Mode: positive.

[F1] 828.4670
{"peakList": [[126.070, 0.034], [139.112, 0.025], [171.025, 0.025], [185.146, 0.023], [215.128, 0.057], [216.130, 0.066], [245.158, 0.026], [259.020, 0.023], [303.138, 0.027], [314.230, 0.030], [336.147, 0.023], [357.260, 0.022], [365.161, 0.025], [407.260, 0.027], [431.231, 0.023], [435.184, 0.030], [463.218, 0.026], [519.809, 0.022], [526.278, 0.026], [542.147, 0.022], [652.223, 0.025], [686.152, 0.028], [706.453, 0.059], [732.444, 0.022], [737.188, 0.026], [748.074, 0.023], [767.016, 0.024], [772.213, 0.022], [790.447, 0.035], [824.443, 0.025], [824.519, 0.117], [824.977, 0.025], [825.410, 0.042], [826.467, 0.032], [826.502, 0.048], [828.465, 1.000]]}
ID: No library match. No formula scored well. Fragments with one fitting formula: 139.112 C9H15O+. RT 243 s.

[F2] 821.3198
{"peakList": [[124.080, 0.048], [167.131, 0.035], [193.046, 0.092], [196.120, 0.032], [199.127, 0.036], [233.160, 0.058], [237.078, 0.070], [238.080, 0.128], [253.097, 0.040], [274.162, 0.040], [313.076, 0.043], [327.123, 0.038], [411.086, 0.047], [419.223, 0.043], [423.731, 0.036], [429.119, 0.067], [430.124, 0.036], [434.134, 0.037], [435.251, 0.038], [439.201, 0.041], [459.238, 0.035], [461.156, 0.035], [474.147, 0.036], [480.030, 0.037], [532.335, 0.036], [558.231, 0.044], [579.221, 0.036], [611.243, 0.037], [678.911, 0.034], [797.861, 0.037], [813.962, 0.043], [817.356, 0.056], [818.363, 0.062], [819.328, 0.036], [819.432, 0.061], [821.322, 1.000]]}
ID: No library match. No formula scored well. RT 268 s.

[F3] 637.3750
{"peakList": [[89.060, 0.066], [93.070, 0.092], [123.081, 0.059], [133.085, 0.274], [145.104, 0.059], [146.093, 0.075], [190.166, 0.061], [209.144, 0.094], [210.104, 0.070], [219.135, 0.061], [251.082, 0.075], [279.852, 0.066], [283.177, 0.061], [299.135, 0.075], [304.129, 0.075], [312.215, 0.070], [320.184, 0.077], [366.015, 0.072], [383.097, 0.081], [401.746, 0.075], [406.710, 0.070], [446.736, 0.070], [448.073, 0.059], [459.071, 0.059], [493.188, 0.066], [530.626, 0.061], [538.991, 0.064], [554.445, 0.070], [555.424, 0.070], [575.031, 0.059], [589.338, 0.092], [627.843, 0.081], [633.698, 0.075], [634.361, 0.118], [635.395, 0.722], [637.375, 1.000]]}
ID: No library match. No formula scored well. Fragments with one fitting formula: 123.081 C8H11O+, 93.070 C7H9+, 89.060 C4H9O2+. RT 281 s.

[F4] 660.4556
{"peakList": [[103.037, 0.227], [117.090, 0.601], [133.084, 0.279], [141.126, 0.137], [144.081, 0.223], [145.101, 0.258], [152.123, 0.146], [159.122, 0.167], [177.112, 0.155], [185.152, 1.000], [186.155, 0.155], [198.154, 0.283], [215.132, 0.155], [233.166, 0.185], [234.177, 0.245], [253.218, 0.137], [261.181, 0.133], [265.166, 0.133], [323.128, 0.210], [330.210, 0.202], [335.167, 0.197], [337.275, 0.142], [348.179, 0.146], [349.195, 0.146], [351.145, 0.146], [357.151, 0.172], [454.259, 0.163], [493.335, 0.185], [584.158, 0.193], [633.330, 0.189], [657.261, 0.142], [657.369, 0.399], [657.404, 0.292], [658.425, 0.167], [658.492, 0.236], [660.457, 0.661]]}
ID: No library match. No formula scored well. Fragments with one fitting formula: 145.101 C11H13+, 144.081 C10H10N+. RT 318 s.

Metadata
Organism: Homo sapiens
Acquired on: maXis impact HD
Study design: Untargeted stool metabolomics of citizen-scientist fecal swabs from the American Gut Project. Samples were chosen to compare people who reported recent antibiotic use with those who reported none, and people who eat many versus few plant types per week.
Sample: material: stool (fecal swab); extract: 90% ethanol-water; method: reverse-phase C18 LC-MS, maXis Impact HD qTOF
Data set: American Gut Phase 1 - Metabolomics
